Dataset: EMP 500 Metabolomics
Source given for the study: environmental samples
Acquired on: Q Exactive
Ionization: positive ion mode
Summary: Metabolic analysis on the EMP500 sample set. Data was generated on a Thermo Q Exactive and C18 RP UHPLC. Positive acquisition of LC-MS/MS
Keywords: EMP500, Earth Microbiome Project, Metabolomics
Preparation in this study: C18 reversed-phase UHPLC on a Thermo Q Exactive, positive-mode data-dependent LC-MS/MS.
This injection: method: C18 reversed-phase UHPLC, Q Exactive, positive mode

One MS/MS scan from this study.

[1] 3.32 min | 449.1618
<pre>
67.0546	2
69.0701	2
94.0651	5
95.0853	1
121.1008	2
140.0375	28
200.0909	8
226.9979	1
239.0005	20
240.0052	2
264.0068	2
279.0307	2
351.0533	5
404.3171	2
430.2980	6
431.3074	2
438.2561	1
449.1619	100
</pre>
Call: By mass alone: 121.1008 C9H13+, 95.0853 C7H11+, 94.0651 C6H8N+, 69.0701 C5H9+, 67.0546 C5H7+. No formula scored well. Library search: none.
